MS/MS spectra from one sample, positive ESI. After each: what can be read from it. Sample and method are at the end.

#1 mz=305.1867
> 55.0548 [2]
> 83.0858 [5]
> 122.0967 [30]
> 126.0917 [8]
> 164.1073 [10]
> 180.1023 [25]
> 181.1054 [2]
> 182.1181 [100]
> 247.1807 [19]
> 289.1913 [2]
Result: Candidate ion formulas, none certain: C17H25N2O3+ (96% of fragment height). The first would be C17H24N2O3 as [M+H]+. Assuming C17H25N2O3+: peaks explained: 247.1807 C15H23N2O+, 182.1181 C10H16NO2+, 180.1023 C10H14NO2+, 164.1073 C10H14NO+, 126.0917 C7H12NO+, 122.0967 C8H12N+, 83.0858 C6H11+. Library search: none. Retention 3.6 min.

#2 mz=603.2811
> 60.0328 [2]
> 69.0703 [2]
> 70.0655 [5] [C4H8N+]
> 81.0699 [3]
> 83.0858 [4]
> 84.0809 [5] [C5H10N+]
> 86.0966 [4]
> 105.0703 [2]
> 107.0858 [3]
> 110.0716 [8] [C5H8N3+]
> 116.0708 [4] [C5H10NO2+]
> 122.0600 [2]
> 126.0918 [3]
> 134.0969 [30] [C9H12N+]
> 149.0600 [3]
> 156.0770 [22] [C6H10N3O2+]
> 158.1017 [2]
> 162.1125 [5] [C7H16NO3+]
> 166.0870 [3]
> 168.0657 [3]
> 168.1025 [4]
> 180.1022 [29] [C10H14NO2+]
> 181.1055 [3]
> 227.1179 [3]
> 240.1255 [5]
> 252.9608 [3]
> 255.1494 [100] [C16H19N2O+]
> 256.1529 [15]
> 257.1649 [18] [C16H21N2O+]
> 261.9051 [2]
> 301.1546 [6] [C17H21N2O3+]
> 315.1350 [3]
> 349.1391 [5] [C17H21N2O6+]
> 351.0921 [3]
> 485.5327 [3]
> 569.1341 [3]
Result: Ion formula probably C33H39N4O7+. Class: Tetrapyrroles and derivatives. Retention 3.6 min.

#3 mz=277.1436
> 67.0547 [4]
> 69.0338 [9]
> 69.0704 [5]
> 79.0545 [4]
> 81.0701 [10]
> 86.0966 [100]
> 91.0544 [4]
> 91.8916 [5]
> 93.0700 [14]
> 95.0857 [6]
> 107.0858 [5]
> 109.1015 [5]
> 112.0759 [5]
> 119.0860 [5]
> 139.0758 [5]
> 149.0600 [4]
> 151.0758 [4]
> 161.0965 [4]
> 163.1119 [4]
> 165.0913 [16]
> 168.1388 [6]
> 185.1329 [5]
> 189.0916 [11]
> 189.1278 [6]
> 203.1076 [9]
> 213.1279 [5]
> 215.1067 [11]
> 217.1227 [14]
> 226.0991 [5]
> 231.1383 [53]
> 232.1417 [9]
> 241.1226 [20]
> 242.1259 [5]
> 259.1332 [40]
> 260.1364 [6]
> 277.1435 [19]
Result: Neutral losses: H2O to 259.1332, 2 H2O to 241.1226, CH2O2 to 231.1383, C2H4O2 to 217.1227. By mass alone: 168.1388 C10H18NO+, 139.0758 C8H11O2+, 119.0860 C9H11+, 112.0759 C6H10NO+, 107.0858 C8H11+, 95.0857 C7H11+, 93.0700 C7H9+, 86.0966 C5H12N+, 81.0701 C6H9+, 69.0338 C4H5O+. Formula: undetermined. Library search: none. Retention 3.7 min.

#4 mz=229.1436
> 55.0184 [2]
> 67.0546 [6] [C5H7+]
> 69.0703 [5] [C5H9+]
> 79.0546 [4]
> 81.0701 [22] [C6H9+]
> 83.0494 [3]
> 83.0858 [4] [C6H11+]
> 91.0543 [9] [C7H7+]
> 93.0701 [4] [C7H9+]
> 95.0492 [2]
> 95.0856 [4]
> 97.0650 [7] [C6H9O+]
> 99.0805 [2]
> 105.0701 [14] [C8H9+]
> 107.0857 [6] [C8H11+]
> 109.0651 [4]
> 109.1014 [3]
> 113.0597 [2]
> 119.0858 [17] [C9H11+]
> 121.1014 [14] [C9H13+]
> 123.0806 [2]
> 123.1171 [18] [C9H15+]
> 129.0702 [3]
> 133.1016 [5] [C10H13+ (loss of C2H8O4)]
> 147.1172 [97] [C11H15+ (loss of CH6O4)]
> 148.1205 [12]
> 157.1013 [15] [C12H13+ (loss of H8O4)]
> 158.1047 [3]
> 165.1277 [44] [C11H17O+ (loss of CH2O2 + H2O)]
> 166.1311 [4]
> 175.1121 [20] [C12H15O+ (loss of 3 H2O)]
> 176.1155 [3]
> 193.1229 [9] [C12H17O2+ (loss of 2 H2O)]
> 195.1386 [5]
> 211.1332 [14] [C12H19O3+ (loss of H2O)]
> 229.1437 [100] [precursor]
Result: Likely the lipid FA 12:2;O2 (C12H20O4, [M+H]+). Retention 3.7 min.

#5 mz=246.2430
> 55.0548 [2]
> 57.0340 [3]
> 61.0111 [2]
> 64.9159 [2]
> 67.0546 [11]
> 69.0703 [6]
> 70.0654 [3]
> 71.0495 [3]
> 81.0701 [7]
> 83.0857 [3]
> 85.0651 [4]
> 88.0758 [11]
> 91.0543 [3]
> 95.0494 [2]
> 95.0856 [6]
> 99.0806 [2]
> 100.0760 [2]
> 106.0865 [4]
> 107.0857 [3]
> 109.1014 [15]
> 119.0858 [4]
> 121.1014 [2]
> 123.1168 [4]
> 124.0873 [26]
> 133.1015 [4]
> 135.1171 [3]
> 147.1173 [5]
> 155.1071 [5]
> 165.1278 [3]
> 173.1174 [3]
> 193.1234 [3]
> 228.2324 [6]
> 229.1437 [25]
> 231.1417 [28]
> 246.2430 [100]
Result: Ion formula probably C14H32NO2+. Retention 3.8 min.

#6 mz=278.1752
> 69.0703 [2]
> 86.0966 [100] [C5H12N+ from *N1CCCCC1]
> 87.0999 [5]
> 112.0759 [6] [C6H10NO+ from *C(=O)N1CCCCC1]
> 149.0600 [5] [C9H9O2+]
> 168.1385 [7] [C10H18NO+ from *CCCCC(=O)N1CCCCC1]
> 193.0865 [4] [C11H13O3+ from *C(=O)CCCCc1ccc(O)c(O)c1]
> 260.1644 [2]
> 278.1753 [72] [precursor]
Result: [M+H]+ of C16H23NO3, probably O=C(CCCCc1ccc(O)c(O)c1)N1CCCCC1. Class: Piperidines. Retention 3.7 min.
Chance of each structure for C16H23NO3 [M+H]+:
O=C(CCCCc1ccc(O)c(O)c1)N1CCCCC1, p=0.80
not listed, p=0.20

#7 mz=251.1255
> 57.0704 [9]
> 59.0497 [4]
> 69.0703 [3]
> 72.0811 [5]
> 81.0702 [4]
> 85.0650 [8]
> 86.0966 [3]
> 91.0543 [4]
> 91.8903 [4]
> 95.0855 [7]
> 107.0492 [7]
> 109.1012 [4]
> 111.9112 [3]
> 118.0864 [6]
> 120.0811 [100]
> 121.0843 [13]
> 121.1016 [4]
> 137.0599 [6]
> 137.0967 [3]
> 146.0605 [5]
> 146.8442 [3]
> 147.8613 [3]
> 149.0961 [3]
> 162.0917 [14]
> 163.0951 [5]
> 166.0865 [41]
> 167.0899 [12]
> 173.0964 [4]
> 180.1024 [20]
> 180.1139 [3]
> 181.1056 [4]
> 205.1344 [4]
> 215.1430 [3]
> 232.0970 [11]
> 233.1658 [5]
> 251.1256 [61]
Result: By mass alone: 120.0811 C8H10N+, 118.0864 C5H12NO2+, 95.0855 C7H11+, 85.0650 C5H9O+, 72.0811 C4H10N+, 57.0704 C4H9+. Formula: undetermined. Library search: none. Retention 3.7 min.

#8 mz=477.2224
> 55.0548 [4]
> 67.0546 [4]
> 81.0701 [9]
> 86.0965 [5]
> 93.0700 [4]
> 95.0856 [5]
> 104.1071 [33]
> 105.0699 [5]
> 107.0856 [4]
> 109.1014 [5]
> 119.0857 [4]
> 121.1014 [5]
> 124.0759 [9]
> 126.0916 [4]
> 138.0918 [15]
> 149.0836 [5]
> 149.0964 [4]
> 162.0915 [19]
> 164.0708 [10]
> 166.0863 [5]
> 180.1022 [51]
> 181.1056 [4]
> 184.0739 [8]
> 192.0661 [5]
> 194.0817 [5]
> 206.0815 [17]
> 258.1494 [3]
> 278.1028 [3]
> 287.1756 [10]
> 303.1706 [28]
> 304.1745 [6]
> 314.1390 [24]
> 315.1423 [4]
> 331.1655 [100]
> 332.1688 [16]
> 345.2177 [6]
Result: Neutral losses: C6H10O4 to 331.1655. By mass alone: 138.0918 C8H12NO+, 124.0759 C7H10NO+, 104.1071 C5H14NO+, 95.0856 C7H11+, 86.0965 C5H12N+, 81.0701 C6H9+. Formula: undetermined. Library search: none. Retention 3.7 min.

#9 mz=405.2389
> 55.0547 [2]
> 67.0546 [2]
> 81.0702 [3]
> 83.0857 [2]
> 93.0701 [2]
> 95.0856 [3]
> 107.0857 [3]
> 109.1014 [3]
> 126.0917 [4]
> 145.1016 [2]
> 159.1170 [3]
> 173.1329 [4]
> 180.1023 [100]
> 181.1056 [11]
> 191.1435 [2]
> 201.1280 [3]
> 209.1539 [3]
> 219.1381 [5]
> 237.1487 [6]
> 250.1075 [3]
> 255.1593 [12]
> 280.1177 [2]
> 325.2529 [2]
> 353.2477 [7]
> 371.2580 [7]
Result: Candidate ion formulas, none certain: C22H33N2O5+ (82% of fragment height). The first would be C22H32N2O5 as [M+H]+. Assuming C22H33N2O5+: fragment formulas: 255.1593 C14H23O4+, 237.1487 C14H21O3+, 219.1381 C14H19O2+, 180.1023 C10H14NO2+. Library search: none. Retention 3.7 min.

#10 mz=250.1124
> 69.0702 [12] [C5H9+]
> 86.0966 [6] [C5H12N+]
> 91.0543 [2]
> 120.0811 [3]
> 132.1023 [4]
> 134.0465 [4]
> 158.0602 [8]
> 165.0234 [2]
> 166.0865 [2]
> 182.0500 [100] [C6H8N5S+ (loss of C5H8)]
> 183.0538 [6]
> 194.0501 [17] [C7H8N5S+ (loss of C4H8)]
> 250.1124 [59] [precursor]
Result: Tentatively N-(3-methylbut-2-enyl)-2-methylsulfanyl-7H-purin-6-amine, CSc1nc(NCC=C(C)C)c2[nH]cnc2n1 (C11H15N5S, [M+H]+). Retention 3.8 min.
Chance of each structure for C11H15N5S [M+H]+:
N-(3-methylbut-2-enyl)-2-methylsulfanyl-7H-purin-6-amine, CSc1nc(NCC=C(C)C)c2[nH]cnc2n1, p=0.60
not listed, p=0.40

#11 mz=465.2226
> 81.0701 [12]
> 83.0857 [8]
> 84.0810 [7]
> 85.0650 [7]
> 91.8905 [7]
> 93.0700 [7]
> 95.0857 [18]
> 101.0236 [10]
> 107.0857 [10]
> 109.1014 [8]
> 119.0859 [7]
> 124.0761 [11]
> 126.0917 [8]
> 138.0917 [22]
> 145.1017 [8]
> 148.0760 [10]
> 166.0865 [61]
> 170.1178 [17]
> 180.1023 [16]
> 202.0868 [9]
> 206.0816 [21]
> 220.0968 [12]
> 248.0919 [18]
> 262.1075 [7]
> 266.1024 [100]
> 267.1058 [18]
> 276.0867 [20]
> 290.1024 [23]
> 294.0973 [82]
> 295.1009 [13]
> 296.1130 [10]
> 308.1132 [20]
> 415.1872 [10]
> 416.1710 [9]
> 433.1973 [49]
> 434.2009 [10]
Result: Neutral losses: CH4O to 433.1973. By mass alone: 170.1178 C9H16NO2+, 145.1017 C11H13+, 138.0917 C8H12NO+, 126.0917 C7H12NO+, 124.0761 C7H10NO+, 119.0859 C9H11+, 109.1014 C8H13+, 107.0857 C8H11+, 101.0236 C4H5O3+, 95.0857 C7H11+, 93.0700 C7H9+, 85.0650 C5H9O+, 84.0810 C5H10N+, 83.0857 C6H11+, 81.0701 C6H9+. Candidate ion formulas, none certain: C23H33N2O8+ (89% of fragment height). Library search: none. Retention 3.7 min.

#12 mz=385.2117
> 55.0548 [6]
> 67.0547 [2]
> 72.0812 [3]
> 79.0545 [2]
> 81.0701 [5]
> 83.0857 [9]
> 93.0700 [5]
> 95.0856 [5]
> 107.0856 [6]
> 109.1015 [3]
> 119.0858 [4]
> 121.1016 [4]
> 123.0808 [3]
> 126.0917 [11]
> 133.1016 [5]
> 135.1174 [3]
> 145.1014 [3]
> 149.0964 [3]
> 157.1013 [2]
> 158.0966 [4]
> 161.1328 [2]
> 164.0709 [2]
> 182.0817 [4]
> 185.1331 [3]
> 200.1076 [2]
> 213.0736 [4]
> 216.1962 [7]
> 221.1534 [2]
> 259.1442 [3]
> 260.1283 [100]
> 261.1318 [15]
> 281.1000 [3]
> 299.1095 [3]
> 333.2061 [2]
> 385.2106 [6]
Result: By mass alone: 133.1016 C10H13+, 126.0917 C7H12NO+, 107.0856 C8H11+, 95.0856 C7H11+, 83.0857 C6H11+, 81.0701 C6H9+, 55.0548 C4H7+. Candidate ion formulas, none certain: C22H29N2O4+ (86% of fragment height). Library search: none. Retention 3.7 min.

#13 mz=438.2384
> 55.0548 [6] [C4H7+]
> 69.0704 [5] [C5H9+]
> 81.0701 [7] [C6H9+]
> 83.0858 [6] [C6H11+]
> 93.0702 [3]
> 95.0858 [4]
> 105.0703 [4]
> 107.0856 [5] [C8H11+]
> 109.1016 [3]
> 119.0860 [4] [C9H11+]
> 121.1017 [3]
> 126.0917 [19] [C7H12NO+]
> 130.0656 [100] [C9H8N+]
> 131.0688 [10]
> 131.0862 [3]
> 133.1018 [4] [C10H13+]
> 135.1174 [2]
> 143.0861 [2]
> 145.1019 [3]
> 147.1174 [4] [C11H15+]
> 157.1017 [3]
> 159.1173 [4] [C12H15+]
> 161.0965 [2]
> 166.0867 [5] [C9H12NO2+]
> 168.1022 [5] [C9H14NO2+]
> 171.1174 [2]
> 173.1329 [2]
> 180.1022 [8] [C10H14NO2+]
> 184.0973 [4]
> 219.1384 [3]
> 252.1223 [3]
> 285.1234 [3]
> 291.1709 [11] [C16H23N2O3+]
> 309.1815 [11] [C16H25N2O4+]
> 314.1392 [3]
> 315.1351 [4]
Result: C25H32N3O4+; most likely C25H31N3O4 as [M+H]+. No structure assigned. Retention 3.8 min.

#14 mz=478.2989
> 104.1071 [8] [C5H14NO+]
> 184.0740 [2]
> 345.2182 [2]
> 380.3315 [100] [C27H42N+ (loss of H2O4S)]
> 381.3348 [30]
> 382.3475 [11] [C27H44N+ (loss of O4S)]
> 398.3419 [38] [C27H44NO+ (loss of SO3)]
> 399.3453 [10]
> 400.3576 [3]
> 478.2988 [43] [precursor]
Result: Ion formula probably C27H44NO4S+. Class: Steroids and steroid derivatives. Retention 3.7 min.

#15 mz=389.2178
> 57.0704 [13] [C4H9+]
> 67.0546 [25] [C5H7+]
> 69.0703 [15] [C5H9+]
> 71.0859 [22] [C5H11+]
> 81.0701 [28] [C6H9+]
> 85.0650 [13] [C5H9O+]
> 93.0700 [21] [C7H9+]
> 95.0856 [33] [C7H11+]
> 105.0701 [12] [C8H9+]
> 107.0858 [28] [C8H11+]
> 109.1014 [19] [C8H13+]
> 119.0859 [19] [C9H11+]
> 121.0650 [13] [C8H9O+]
> 121.1016 [19] [C9H13+]
> 125.0601 [12] [C7H9O2+]
> 133.1016 [17] [C10H13+]
> 135.0809 [13] [C9H11O+]
> 135.1172 [15] [C10H15+]
> 145.1014 [13] [C11H13+]
> 147.1172 [18] [C11H15+]
> 149.0237 [100] [C8H5O3+]
> 149.0964 [15] [C10H13O+]
> 159.1172 [14] [C12H15+]
> 161.1328 [15] [C12H17+]
> 167.0343 [15] [C8H7O4+]
> 171.1171 [13] [C13H15+]
> 173.1329 [15] [C13H17+]
> 180.1023 [16]
> 183.1173 [13] [C14H15+]
> 219.1382 [15]
> 237.1486 [17] [C14H21O3+]
> 255.1604 [21] [C14H23O4+]
> 264.1236 [16]
> 317.2112 [19]
> 337.2012 [15]
> 371.2584 [28]
Result: C19H33O8+; most likely C19H32O8 as [M+H]+. No structure assigned. This scan alone may not settle the call. Retention 3.7 min.

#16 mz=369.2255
> 69.0703 [17] [C5H9+]
> 81.0701 [43] [C6H9+]
> 83.0856 [15] [C6H11+]
> 93.0700 [17] [C7H9+]
> 95.0857 [41] [C7H11+]
> 101.0598 [18] [C5H9O2+]
> 105.0700 [21] [C8H9+]
> 107.0857 [25] [C8H11+]
> 109.1013 [17] [C8H13+]
> 121.0650 [17] [C8H9O+]
> 121.1015 [26] [C9H13+]
> 127.0757 [33] [C7H11O2+]
> 133.1016 [26] [C10H13+]
> 135.0807 [16] [C9H11O+]
> 151.1121 [19] [C10H15O+]
> 157.1016 [15] [C12H13+]
> 161.0963 [17] [C11H13O+]
> 163.1122 [18] [C11H15O+]
> 171.1170 [15] [C13H15+]
> 173.0965 [15] [C12H13O+]
> 173.1328 [22] [C13H17+]
> 179.1073 [17] [C11H15O2+]
> 183.1173 [17] [C14H15+]
> 201.1281 [17] [C14H17O+]
> 207.1020 [22]
> 219.1384 [25]
> 237.1486 [19]
> 237.1604 [21]
> 255.1598 [22] [C14H23O4+]
> 297.1853 [20]
> 315.1959 [18]
> 317.1755 [15]
> 333.2068 [24]
> 335.1860 [21]
> 353.2488 [16]
> 369.2251 [100] [precursor]
Result: A weak lead: FA 18:1;O4, C18H34O6, [M+Na]+. Another ion of the same compound would help confirm this. Retention 3.7 min.

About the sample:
Organism or sample type: Homo sapiens
Mass spectrometer: Q Exactive
Preparation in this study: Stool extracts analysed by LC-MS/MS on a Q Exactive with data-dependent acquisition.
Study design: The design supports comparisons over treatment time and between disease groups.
This injection: clinical group: inflammatory bowel disease; time: week 3; material: feces
Title: Untargeted Metabolomics Samples UCSD
Tags: untargeted metabolomics, LCMS
